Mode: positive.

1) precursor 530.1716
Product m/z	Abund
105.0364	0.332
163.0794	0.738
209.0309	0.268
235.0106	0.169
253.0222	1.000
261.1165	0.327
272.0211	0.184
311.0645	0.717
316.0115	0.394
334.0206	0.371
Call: Formula candidates: C23H32NO11S+, score 0.17. Eluted at 4.7 min.

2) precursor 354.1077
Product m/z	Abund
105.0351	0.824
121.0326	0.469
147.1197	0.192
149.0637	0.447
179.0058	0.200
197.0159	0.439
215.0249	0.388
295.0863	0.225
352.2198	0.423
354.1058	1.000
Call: Formula candidates: C16H18F2N3O2S+, score 0.88. Top candidate: [M+H]+ of C16H17F2N3O2S. Under C16H18F2N3O2S+: fragments: 197.0159 C8H3F2N2O2+, 149.0637 C6H13O2S+, 121.0326 C4H9O2S+. Eluted at 5.3 min.

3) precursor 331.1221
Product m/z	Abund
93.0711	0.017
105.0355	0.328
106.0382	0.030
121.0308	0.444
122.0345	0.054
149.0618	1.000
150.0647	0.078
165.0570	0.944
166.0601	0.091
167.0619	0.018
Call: Ion C18H19O6+, likely [M+H]+ of C18H18O6; structure open. Likely class: Benzene and substituted derivatives. This scan alone may not settle the call. Eluted at 5.3 min.
Possible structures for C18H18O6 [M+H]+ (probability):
O=C(OCCOCCOC(=O)c1ccc(O)cc1)c1ccccc1 (in silico) 0.14
O=C(OCCOCCOC(=O)c1ccccc1O)c1ccccc1 (in silico) 0.05
other 0.81
Assigned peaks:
105.0355 = C7H5O+
149.0618 = C9H9O2+ (loss of C9H10O4)
165.0570 = C9H9O3+ (loss of C9H10O3)

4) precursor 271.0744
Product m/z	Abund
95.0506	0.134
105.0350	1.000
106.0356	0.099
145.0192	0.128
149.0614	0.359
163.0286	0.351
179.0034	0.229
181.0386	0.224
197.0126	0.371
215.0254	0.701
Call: Formula candidates: C11H15N2O4S+, score 0.35. Eluted at 6.2 min.

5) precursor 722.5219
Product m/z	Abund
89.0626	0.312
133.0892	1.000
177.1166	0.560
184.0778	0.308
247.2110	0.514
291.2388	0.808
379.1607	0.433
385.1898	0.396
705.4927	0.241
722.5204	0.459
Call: Mass differences fit NH3 to 705.4927. Eluted at 7.2 min.

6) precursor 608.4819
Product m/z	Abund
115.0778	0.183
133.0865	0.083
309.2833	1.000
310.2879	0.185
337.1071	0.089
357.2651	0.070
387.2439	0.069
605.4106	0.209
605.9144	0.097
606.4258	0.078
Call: A weak lead: Cer 34:1;O5, C34H67NO6, [M+Na]+. This ion alone may not settle the call. Eluted at 8.6 min.
Assigned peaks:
309.2833 = C20H37O2+

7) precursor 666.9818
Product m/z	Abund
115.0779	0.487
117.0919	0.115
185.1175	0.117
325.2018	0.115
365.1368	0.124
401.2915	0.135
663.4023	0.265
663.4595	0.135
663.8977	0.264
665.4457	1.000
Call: Unassigned. Eluted at 9.0 min.

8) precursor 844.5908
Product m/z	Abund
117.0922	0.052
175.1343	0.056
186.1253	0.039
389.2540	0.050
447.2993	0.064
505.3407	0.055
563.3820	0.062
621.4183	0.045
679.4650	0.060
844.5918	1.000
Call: Unknown. Eluted at 10.0 min.

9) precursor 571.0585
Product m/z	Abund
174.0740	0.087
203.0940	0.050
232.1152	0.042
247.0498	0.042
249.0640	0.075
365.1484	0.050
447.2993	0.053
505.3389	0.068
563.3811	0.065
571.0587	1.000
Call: No annotation. Eluted at 10.1 min.

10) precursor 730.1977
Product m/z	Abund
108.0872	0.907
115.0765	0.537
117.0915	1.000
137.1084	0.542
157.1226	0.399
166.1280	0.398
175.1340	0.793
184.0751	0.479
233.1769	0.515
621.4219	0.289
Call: Small ions: 137.1084 C8H13N2+. Eluted at 10.2 min.

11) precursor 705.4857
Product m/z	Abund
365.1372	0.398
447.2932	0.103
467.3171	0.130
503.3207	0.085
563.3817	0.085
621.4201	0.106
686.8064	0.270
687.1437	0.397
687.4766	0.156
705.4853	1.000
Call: Mass differences fit H2O to 687.4766. Eluted at 11.7 min.

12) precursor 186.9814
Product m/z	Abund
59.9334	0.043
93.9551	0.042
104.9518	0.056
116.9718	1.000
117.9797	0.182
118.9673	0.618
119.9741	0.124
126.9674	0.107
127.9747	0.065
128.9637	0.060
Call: Likely inorganic or metal-containing ion. Eluted at 12.1 min.

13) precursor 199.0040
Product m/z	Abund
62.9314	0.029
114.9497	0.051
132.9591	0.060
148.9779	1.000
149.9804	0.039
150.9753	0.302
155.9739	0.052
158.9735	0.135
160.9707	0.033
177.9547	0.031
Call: Likely inorganic or metal-containing ion. Eluted at 12.2 min.

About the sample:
Organism: Homo sapiens
Acquired on: maXis
Preparation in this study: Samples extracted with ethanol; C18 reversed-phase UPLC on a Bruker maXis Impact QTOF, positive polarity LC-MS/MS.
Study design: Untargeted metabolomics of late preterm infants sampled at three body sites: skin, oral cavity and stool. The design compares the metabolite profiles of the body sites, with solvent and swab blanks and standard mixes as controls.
Clinical group: healthy late preterm infant
Method: C18 RP-UPLC maXis Impact positive mode
Material: oral cavity swab
MassIVE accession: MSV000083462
